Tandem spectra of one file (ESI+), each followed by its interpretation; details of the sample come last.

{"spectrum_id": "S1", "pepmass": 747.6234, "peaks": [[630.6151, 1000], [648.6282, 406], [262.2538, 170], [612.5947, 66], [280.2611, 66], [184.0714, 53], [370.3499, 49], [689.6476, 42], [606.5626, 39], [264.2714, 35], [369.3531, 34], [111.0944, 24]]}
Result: Tentative composition C45H83N2O6+. This ion alone may not settle the call. tR 517 s.

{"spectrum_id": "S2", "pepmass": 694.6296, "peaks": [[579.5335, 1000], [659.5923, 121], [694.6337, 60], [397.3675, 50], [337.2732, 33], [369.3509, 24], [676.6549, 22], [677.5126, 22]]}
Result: Tentative composition C43H84NO5+. tR 541 s.
Peak assignments: m/z 694.6337 C43H84NO5+ (precursor); m/z 579.5335 C37H71O4+; m/z 397.3675 C25H49O3+

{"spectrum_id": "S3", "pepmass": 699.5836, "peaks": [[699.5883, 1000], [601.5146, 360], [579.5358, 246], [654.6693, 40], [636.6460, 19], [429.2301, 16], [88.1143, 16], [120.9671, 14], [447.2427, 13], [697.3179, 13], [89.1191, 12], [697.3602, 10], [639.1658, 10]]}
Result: Tentative composition C43H80NaO5+. This ion alone may not settle the call. tR 541 s.
Peak assignments: m/z 699.5883 C43H80NaO5+ (precursor); m/z 601.5146 C37H70NaO4+ loss of C6H10O

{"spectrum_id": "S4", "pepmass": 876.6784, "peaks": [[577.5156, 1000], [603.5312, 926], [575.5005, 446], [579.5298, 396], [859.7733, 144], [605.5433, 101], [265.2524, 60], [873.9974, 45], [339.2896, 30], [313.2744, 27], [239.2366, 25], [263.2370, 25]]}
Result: Tentative composition C50H96NNaO7P+. This spectrum alone may not be enough to confirm it. tR 633 s.
Peak assignments: m/z 603.5312 C37H72NaO4+; m/z 577.5156 C35H70NaO4+; m/z 575.5005 C35H68NaO4+; m/z 265.2524 C18H33O+

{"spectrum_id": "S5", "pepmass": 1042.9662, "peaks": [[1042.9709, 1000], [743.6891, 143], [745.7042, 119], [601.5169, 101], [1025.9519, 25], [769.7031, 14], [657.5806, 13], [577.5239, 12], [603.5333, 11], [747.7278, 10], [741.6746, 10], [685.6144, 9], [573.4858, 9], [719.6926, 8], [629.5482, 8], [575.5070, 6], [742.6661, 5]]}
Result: Tentative composition C67H128NO6+. tR 714 s.
Peak assignments: m/z 1042.9709 C67H128NO6+ (precursor); m/z 1025.9519 C67H125O6+ loss of NH3; m/z 745.7042 C49H93O4+; m/z 743.6891 C49H91O4+; m/z 741.6746 C49H89O4+; m/z 719.6926 C47H91O4+; m/z 685.6144 C45H81O4+; m/z 657.5806 C43H77O4+; m/z 629.5482 C41H73O4+; m/z 603.5333 C39H71O4+; m/z 601.5169 C39H69O4+; m/z 575.5070 C37H67O4+

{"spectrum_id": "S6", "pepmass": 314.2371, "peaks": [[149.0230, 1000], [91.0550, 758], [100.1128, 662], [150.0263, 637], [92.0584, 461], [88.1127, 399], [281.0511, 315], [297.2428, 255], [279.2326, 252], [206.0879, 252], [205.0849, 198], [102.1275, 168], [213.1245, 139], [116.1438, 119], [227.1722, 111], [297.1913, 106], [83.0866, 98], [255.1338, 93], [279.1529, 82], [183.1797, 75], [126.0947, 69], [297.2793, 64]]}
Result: Fragments with one fitting formula: 116.1438 C7H18N+, 102.1275 C6H16N+, 100.1128 C6H14N+, 91.0550 C7H7+, 88.1127 C5H14N+. Commonly read as 91.0550 (benzyl or tropylium), though other structures fit. tR 930 s.

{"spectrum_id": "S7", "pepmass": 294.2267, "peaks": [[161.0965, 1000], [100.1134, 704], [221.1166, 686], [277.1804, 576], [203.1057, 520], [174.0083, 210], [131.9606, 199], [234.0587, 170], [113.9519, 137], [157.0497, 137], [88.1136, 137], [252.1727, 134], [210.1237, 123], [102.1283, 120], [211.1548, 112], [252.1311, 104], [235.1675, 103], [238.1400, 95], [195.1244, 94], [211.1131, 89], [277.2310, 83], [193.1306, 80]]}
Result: Fragments with one fitting formula: 102.1283 C6H16N+. tR 949 s.

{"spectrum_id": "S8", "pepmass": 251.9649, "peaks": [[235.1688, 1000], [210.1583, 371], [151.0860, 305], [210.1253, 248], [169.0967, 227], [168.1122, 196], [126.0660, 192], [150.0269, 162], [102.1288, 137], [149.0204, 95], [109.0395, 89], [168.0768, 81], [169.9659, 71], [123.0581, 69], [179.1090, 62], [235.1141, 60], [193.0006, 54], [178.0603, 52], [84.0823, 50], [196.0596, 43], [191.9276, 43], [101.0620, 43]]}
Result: Unassigned. tR 1010 s.

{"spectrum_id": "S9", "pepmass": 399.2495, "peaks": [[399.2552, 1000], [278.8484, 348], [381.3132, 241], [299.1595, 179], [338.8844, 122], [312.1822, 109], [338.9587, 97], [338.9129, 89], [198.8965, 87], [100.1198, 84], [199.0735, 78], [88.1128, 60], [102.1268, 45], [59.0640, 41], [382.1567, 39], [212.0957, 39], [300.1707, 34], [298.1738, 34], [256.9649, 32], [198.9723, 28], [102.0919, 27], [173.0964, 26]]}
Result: Fragments with one fitting formula: 102.0919 C5H12NO+, 88.1128 C5H14N+. tR 1072 s.

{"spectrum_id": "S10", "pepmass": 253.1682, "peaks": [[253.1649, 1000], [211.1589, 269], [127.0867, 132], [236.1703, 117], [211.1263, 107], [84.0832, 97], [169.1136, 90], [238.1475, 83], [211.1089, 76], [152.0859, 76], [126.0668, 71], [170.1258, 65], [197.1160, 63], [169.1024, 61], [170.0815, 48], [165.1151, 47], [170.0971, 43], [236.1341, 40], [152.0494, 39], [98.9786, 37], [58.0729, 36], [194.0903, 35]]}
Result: Neutral losses: C2H2O to 211.1589. tR 1093 s.

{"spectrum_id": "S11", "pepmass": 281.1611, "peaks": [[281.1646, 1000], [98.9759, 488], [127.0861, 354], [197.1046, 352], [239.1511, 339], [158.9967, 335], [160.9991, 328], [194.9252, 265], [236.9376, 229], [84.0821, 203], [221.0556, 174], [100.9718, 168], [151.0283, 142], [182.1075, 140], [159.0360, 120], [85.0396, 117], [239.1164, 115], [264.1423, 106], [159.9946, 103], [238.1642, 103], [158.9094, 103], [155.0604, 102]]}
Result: Neutral losses: C2H2O to 239.1511, C3H6 to 239.1164. Fragments with one fitting formula: 85.0396 C3H5N2O+. tR 1093 s.

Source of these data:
Organism or sample type: Homo sapiens
This injection: material: plasma; method: reversed-phase LC-MS, positive mode, QTOF; clinical group: healthy control; treatment: peak exercise
Project: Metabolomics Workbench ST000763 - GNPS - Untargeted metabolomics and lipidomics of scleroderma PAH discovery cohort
